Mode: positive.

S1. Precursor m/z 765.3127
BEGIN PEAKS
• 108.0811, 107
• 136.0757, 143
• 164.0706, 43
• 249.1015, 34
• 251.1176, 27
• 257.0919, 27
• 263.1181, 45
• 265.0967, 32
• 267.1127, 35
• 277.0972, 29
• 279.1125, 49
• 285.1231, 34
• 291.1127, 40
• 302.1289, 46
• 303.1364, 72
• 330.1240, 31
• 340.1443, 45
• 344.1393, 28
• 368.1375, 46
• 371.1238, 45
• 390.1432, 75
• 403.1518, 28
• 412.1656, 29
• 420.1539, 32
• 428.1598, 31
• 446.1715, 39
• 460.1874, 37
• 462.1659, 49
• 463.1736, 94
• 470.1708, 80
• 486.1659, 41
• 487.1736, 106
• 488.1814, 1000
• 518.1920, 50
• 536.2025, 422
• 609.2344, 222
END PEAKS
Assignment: Low-mass fragments fit 136.0757 C8H10NO+, 108.0811 C7H10N+. Collision energy 27.5.

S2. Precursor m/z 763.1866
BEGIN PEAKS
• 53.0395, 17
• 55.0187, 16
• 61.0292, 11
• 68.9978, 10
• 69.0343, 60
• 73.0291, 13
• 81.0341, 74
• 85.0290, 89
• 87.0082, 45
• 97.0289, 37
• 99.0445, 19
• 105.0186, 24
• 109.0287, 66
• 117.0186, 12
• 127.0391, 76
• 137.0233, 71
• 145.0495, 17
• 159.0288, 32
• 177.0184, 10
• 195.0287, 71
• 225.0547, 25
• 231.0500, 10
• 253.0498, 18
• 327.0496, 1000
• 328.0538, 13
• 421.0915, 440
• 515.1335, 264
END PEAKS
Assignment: Low-mass fragments fit 137.0233 C7H5O3+, 127.0391 C6H7O3+, 109.0287 C6H5O2+, 85.0290 C4H5O2+, 81.0341 C5H5O+. Collision energy 27.5.

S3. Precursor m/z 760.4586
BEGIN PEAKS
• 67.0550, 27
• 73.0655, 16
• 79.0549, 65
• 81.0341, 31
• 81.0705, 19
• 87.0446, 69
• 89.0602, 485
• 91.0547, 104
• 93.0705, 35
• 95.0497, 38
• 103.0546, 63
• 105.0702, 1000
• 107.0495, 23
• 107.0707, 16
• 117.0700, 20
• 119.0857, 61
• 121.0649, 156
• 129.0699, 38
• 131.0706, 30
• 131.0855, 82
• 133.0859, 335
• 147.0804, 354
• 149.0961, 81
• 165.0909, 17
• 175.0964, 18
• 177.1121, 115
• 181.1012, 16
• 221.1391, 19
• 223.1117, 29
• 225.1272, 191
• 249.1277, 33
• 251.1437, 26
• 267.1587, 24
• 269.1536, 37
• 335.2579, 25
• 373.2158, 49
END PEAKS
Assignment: Low-mass fragments fit 149.0961 C10H13O+, 147.0804 C10H11O+, 133.0859 C6H13O3+, 131.0855 C10H11+, 121.0649 C8H9O+, 119.0857 C9H11+, 105.0702 C8H9+, 103.0546 C8H7+, 91.0547 C7H7+, 89.0602 C4H9O2+, 87.0446 C4H7O2+, 79.0549 C6H7+. Collision energy 27.5.

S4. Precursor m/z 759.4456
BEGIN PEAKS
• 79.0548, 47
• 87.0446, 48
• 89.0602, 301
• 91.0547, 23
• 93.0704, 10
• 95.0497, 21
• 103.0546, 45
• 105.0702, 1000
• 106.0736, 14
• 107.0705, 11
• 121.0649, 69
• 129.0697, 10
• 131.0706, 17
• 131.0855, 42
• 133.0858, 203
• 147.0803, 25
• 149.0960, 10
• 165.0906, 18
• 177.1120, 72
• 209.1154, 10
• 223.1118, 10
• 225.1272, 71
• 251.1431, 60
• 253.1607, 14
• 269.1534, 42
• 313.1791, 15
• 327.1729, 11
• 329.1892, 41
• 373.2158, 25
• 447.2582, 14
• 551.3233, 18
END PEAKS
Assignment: Low-mass fragments fit 133.0858 C6H13O3+, 121.0649 C8H9O+, 105.0702 C8H9+, 89.0602 C4H9O2+. Collision energy 27.5.

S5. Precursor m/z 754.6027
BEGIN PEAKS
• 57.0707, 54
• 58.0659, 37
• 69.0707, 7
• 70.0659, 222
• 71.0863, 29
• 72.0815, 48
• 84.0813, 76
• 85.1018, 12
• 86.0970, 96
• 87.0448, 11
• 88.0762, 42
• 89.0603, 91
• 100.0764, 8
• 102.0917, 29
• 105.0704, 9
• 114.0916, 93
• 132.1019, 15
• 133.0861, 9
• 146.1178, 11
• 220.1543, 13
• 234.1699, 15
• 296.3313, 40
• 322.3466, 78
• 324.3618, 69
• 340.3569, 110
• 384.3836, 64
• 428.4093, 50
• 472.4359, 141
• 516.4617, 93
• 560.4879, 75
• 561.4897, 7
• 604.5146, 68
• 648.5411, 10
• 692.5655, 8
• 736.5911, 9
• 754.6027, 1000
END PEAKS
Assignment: Low-mass fragments fit 132.1019 C6H14NO2+, 114.0916 C6H12NO+, 102.0917 C5H12NO+, 89.0603 C4H9O2+, 88.0762 C4H10NO+, 86.0970 C5H12N+, 85.1018 C6H13+, 84.0813 C5H10N+, 72.0815 C4H10N+. Collision energy 27.5.

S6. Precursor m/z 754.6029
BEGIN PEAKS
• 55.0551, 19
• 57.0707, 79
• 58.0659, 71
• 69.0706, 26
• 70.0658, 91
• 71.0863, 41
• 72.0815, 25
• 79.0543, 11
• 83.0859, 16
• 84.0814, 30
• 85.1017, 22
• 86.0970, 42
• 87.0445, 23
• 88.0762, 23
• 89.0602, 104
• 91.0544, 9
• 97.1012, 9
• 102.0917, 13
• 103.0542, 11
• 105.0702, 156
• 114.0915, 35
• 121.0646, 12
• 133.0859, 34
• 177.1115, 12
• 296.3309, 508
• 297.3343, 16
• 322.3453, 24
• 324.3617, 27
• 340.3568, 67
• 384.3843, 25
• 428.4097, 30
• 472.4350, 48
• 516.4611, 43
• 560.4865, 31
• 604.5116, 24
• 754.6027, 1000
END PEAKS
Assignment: Low-mass fragments fit 133.0859 C6H13O3+, 114.0915 C6H12NO+, 105.0702 C8H9+, 89.0602 C4H9O2+, 86.0970 C5H12N+, 84.0814 C5H10N+, 70.0658 C4H8N+. Collision energy 27.5.

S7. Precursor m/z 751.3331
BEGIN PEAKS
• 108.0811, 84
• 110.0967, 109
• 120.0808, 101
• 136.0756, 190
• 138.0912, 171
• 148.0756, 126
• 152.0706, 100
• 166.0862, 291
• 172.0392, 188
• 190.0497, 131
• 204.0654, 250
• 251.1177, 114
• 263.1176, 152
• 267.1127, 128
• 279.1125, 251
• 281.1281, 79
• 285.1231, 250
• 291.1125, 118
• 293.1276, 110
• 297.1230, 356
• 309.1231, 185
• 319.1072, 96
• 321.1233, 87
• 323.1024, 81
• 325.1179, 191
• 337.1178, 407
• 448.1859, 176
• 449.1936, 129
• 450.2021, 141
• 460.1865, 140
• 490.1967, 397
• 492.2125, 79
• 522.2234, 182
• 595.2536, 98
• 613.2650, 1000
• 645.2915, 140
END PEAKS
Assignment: Low-mass fragments fit 152.0706 C8H10NO2+, 138.0912 C8H12NO+, 136.0756 C8H10NO+, 120.0808 C8H10N+, 110.0967 C7H12N+, 108.0811 C7H10N+. Collision energy 27.5.

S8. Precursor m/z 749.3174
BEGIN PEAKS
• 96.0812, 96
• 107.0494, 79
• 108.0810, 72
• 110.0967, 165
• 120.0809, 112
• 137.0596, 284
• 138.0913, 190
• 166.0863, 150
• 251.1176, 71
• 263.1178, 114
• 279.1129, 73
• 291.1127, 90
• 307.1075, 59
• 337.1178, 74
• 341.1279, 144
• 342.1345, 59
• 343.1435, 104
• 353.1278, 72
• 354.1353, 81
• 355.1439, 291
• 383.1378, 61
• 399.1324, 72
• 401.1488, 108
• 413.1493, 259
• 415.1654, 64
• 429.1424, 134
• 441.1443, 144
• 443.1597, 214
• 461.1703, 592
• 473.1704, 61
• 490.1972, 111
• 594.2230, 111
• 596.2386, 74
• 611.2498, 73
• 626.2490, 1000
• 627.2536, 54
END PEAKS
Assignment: Low-mass fragments fit 138.0913 C8H12NO+, 120.0809 C8H10N+, 110.0967 C7H12N+, 108.0810 C7H10N+, 107.0494 C7H7O+, 96.0812 C6H10N+. Collision energy 27.5.

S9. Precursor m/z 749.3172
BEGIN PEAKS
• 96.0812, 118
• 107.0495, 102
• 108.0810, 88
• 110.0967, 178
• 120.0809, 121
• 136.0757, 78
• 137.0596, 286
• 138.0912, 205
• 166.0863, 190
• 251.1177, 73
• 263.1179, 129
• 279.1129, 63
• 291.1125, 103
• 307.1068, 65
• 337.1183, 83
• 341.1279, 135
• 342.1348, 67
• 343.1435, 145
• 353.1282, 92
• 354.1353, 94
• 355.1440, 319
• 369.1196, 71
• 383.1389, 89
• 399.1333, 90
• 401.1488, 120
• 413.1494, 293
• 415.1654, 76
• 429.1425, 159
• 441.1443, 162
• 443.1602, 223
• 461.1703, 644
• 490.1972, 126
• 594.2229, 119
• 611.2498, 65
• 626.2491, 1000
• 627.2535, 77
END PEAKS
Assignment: Low-mass fragments fit 138.0912 C8H12NO+, 136.0757 C8H10NO+, 120.0809 C8H10N+, 110.0967 C7H12N+, 108.0810 C7H10N+, 107.0495 C7H7O+, 96.0812 C6H10N+. Collision energy 27.5.

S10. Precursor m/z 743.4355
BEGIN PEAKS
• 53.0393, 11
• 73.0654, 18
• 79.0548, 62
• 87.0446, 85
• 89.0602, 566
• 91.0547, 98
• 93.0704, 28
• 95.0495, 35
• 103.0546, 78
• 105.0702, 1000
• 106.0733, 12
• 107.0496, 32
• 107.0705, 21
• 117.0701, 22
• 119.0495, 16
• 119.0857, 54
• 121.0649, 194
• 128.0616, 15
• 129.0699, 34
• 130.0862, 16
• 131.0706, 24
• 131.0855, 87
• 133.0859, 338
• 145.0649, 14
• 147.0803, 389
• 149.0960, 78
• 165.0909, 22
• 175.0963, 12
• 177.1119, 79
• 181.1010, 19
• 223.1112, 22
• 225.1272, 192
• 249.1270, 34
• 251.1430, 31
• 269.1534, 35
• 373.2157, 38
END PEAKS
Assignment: Low-mass fragments fit 149.0960 C10H13O+, 133.0859 C6H13O3+, 131.0855 C10H11+, 121.0649 C8H9O+, 119.0857 C9H11+, 105.0702 C8H9+, 103.0546 C8H7+, 91.0547 C7H7+, 89.0602 C4H9O2+, 87.0446 C4H7O2+, 79.0548 C6H7+. Collision energy 27.5.

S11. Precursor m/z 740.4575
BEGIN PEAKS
• 55.0551, 129 C4H7+
• 57.0344, 81 C3H5O+
• 67.0550, 427 C5H7+
• 69.0706, 120 C5H9+
• 71.0498, 36
• 79.0549, 419 C6H7+
• 81.0705, 444 C6H9+
• 83.0862, 99 C6H11+
• 91.0548, 142 C7H7+
• 93.0704, 517 C7H9+
• 95.0496, 87 C6H7O+
• 95.0860, 534 C7H11+
• 97.0289, 48 C5H5O2+
• 97.0653, 43 C6H9O+
• 105.0702, 190 C8H9+
• 107.0496, 77 C7H7O+
• 107.0859, 370 C8H11+
• 109.1015, 118 C8H13+
• 117.0700, 104 C9H9+
• 119.0857, 146 C9H11+
• 121.0652, 60 C8H9O+
• 121.1014, 208 C9H13+
• 125.0599, 39
• 131.0854, 47 C10H11+
• 133.1015, 63 C10H13+
• 135.1169, 549 C10H15+
• 145.1012, 314 C11H13+
• 163.1117, 587 C11H15O+
• 181.1222, 107 C11H17O2+
• 227.1277, 880 C12H19O4+
• 243.2110, 37
• 261.2216, 82 C18H29O+
• 283.1538, 1000 C15H23O5+
• 335.2579, 981
• 543.3680, 882 C33H51O6+
• 544.3713, 49
END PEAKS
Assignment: Best ion formula, uncertain: C39H66NO12+. (p = 0.64). Collision energy 27.5.

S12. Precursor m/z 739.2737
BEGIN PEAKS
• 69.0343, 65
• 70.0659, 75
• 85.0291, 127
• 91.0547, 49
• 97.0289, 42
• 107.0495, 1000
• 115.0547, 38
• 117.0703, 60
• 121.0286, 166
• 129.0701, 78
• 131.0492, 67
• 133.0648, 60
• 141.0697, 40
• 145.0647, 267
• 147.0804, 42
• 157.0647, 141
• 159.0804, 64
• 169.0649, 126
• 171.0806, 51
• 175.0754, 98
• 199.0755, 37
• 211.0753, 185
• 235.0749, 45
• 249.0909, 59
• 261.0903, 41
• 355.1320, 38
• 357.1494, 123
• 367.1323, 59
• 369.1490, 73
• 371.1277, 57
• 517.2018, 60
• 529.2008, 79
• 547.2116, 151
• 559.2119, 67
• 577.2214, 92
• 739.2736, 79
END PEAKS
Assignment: Low-mass fragments fit 157.0647 C11H9O+, 145.0647 C10H9O+, 133.0648 C9H9O+, 129.0701 C10H9+, 117.0703 C9H9+, 107.0495 C7H7O+, 85.0291 C4H5O2+. Tentative formulas, best first: C42H43O12+ 0.42. Collision energy 27.5.

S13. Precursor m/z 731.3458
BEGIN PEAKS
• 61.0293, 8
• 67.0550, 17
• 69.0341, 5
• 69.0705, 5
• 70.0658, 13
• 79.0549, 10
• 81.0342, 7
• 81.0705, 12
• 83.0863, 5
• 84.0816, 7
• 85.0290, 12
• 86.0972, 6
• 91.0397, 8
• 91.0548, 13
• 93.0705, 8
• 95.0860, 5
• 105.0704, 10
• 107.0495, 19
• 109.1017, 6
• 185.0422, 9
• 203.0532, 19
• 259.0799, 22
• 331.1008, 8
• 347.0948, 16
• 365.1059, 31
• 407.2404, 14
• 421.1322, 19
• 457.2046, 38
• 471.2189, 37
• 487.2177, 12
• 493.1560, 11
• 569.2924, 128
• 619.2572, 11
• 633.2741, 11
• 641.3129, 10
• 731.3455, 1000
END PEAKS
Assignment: Mass differences fit C12H20O10 to 407.2404. Low-mass fragments fit 107.0495 C7H7O+, 105.0704 C8H9+, 93.0705 C7H9+, 91.0548 C7H7+, 91.0397 C3H7O3+, 85.0290 C4H5O2+, 81.0705 C6H9+, 81.0342 C5H5O+, 79.0549 C6H7+, 70.0658 C4H8N+. Collision energy 27.5.

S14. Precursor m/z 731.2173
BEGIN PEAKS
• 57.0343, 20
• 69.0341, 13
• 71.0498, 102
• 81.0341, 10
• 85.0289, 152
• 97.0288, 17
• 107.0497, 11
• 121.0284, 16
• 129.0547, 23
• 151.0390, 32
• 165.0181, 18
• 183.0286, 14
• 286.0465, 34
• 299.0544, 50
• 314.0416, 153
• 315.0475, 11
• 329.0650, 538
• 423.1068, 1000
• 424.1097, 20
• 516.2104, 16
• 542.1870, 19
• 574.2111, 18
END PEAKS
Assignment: Low-mass fragments fit 85.0289 C4H5O2+, 71.0498 C4H7O+. Collision energy 27.5.

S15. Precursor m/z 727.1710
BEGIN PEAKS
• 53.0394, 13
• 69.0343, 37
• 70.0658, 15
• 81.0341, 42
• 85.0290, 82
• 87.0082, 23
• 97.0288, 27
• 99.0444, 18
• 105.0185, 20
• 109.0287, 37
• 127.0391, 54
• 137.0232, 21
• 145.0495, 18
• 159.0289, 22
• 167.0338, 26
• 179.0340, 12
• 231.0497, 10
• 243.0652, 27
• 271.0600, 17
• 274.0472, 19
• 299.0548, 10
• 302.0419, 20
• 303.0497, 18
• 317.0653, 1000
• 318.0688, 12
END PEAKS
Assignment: Composition C31H35O20+; not identified further. Collision energy 27.5.

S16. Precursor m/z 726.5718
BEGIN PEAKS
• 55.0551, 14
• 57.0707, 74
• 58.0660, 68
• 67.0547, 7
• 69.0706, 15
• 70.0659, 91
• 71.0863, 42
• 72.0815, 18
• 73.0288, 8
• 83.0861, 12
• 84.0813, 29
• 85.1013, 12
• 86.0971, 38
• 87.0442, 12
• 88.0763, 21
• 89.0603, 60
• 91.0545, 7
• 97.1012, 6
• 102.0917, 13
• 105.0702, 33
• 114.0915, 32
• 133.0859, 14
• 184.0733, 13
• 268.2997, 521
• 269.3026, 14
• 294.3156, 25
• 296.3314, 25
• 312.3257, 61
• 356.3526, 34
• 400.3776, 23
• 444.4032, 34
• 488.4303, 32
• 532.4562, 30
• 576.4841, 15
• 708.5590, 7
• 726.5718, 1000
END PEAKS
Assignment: Low-mass fragments fit 114.0915 C6H12NO+, 105.0702 C8H9+, 89.0603 C4H9O2+, 86.0971 C5H12N+, 84.0813 C5H10N+. Collision energy 27.5.

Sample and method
Organism listed for the study: Cucurbita moschata
Mass spectrometer: Q Exactive
Project: Reference metabolome of Cucurbita moschata, several tissues, redundant spectra removed
